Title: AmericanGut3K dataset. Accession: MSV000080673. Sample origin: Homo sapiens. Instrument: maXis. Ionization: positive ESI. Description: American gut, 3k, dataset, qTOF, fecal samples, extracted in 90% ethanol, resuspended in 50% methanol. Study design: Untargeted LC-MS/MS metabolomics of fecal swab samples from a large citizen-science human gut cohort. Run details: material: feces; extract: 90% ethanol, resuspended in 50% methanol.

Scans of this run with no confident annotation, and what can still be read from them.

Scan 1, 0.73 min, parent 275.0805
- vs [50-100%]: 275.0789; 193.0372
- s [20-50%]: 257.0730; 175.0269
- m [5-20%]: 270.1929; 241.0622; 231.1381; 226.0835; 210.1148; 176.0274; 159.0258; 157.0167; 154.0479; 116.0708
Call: Low-mass fragments fit 116.0708 C5H10NO2+. Formula: undetermined. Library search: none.

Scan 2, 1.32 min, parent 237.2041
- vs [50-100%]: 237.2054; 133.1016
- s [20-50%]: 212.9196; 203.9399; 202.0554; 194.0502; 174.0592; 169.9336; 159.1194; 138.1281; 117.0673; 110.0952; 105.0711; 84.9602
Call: Formula: undetermined. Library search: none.

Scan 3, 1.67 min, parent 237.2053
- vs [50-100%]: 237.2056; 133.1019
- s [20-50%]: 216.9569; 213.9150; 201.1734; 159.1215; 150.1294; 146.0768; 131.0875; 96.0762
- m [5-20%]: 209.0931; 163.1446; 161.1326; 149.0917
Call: Formula: undetermined. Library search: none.

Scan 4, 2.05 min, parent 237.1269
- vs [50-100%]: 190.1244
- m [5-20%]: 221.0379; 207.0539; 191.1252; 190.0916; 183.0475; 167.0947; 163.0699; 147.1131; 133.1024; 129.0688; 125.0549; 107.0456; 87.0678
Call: Low-mass fragments fit 129.0688 C10H9+. Formula: undetermined. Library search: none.

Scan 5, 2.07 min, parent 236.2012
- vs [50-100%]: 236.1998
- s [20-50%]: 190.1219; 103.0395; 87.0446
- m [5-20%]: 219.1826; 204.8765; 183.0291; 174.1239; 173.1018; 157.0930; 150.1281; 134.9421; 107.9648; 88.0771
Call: Best ion formula, uncertain: C15H26NO+.

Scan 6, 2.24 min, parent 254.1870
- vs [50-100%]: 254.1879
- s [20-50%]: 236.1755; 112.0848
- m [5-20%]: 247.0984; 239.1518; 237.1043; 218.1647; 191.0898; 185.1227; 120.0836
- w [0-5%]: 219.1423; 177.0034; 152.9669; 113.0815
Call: Neutral losses: H2O to 236.1755, 2 H2O to 218.1647. Formula: undetermined. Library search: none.

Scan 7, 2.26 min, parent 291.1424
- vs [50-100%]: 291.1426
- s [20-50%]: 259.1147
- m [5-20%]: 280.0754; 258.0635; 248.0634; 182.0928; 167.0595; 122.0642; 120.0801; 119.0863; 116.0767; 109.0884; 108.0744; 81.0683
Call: Neutral losses: CH4O to 259.1147. Low-mass fragments fit 120.0801 C8H10N+, 119.0863 C9H11+. Formula: undetermined. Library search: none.

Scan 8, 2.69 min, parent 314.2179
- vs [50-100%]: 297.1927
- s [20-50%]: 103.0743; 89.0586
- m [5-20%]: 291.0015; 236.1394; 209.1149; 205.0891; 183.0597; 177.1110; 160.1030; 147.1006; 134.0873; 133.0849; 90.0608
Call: Low-mass fragments fit 89.0586 C4H9O2+. Commonly read as 89.0586 (polyethylene glycol unit), though other structures fit. Formula: undetermined. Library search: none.

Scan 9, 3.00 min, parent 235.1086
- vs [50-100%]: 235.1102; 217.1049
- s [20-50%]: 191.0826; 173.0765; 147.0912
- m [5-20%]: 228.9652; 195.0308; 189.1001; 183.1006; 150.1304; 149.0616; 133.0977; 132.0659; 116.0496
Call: Low-mass fragments fit 147.0912 C9H11N2+, 116.0496 C8H6N+. Formula: undetermined. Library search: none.

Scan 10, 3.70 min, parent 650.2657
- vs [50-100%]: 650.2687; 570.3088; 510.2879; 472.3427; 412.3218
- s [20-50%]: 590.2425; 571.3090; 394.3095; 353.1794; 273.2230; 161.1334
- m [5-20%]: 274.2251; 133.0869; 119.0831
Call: Neutral losses: C2H4O2 to 590.2425, SO3 to 570.3088. Formula: undetermined. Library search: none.

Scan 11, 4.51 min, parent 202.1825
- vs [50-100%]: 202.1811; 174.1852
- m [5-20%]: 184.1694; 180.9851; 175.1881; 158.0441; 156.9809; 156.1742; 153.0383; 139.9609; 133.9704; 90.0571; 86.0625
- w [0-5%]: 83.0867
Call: Formula: undetermined. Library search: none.

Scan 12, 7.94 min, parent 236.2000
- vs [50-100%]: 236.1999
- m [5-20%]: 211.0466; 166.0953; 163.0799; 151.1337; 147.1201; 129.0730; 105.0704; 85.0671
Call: Best ion formula, uncertain: C15H26NO+. A better scan would help confirm this.
